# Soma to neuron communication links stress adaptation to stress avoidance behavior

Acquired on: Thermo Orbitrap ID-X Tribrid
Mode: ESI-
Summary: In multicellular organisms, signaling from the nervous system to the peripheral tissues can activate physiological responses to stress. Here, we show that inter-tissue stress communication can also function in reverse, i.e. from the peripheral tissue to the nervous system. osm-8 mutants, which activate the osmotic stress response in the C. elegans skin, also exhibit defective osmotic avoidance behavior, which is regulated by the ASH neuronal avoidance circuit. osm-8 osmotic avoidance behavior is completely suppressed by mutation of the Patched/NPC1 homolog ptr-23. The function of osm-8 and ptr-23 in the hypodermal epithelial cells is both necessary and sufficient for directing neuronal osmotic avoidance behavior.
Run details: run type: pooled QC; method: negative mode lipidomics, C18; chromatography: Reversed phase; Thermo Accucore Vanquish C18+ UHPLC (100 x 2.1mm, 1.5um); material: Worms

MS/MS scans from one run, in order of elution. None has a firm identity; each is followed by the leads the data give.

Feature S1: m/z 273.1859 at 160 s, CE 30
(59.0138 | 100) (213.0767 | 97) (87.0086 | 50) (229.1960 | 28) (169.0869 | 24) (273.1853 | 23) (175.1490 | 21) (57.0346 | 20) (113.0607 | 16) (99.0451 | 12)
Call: No annotation. The spectrum may be mixed.

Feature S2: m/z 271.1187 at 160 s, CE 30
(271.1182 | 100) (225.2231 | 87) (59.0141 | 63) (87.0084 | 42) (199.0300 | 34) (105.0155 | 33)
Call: Ion formula probably C13H19O6-. This scan alone may not settle the call. The spectrum may be mixed.

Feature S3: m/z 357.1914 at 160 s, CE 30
(59.0139 | 100)[C2H3O2-] (87.0091 | 75)[C3H3O3-] (66.8663 | 54) (167.0289 | 50)
Call: Ion formula C18H29O7-; adduct and structure open. The spectrum may be mixed.

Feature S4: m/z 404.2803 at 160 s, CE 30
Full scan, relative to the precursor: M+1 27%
(59.0138 | 100)[C2H3O2-] (121.0297 | 18)[C7H5O2-] (148.6742 | 13) (135.3046 | 12) (279.5490 | 11) (279.5892 | 11) (129.3267 | 11) (77.4194 | 11) (82.6888 | 10) (84.6885 | 10)
Call: Ion formula C24H38NO4-; adduct and structure open.

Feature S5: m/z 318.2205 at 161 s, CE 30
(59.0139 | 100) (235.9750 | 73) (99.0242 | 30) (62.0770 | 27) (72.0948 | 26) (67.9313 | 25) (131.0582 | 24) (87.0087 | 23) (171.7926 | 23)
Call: Unknown. The spectrum may be mixed.

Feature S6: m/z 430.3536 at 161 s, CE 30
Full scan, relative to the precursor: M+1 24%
(59.0139 | 100)[C2H3O2-] (156.6757 | 47) (87.0085 | 42)[C3H3O3-] (70.5935 | 35)
Call: Ion formula probably C24H48NO5-. This scan alone may not settle the call.

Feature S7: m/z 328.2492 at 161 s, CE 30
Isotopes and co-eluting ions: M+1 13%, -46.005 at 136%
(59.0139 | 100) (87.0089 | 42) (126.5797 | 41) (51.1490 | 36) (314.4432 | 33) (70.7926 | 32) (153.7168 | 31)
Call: Ion formula probably C18H34NO4-. This scan alone may not settle the call. Much of the strong signal is not assigned to this ion.

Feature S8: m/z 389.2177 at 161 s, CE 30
(59.0138 | 100)[C2H3O2-] (87.0087 | 13)[C3H3O3-] (280.9874 | 10) (296.7265 | 9)
Call: Ion formula probably C19H33O8-. The spectrum may be mixed.
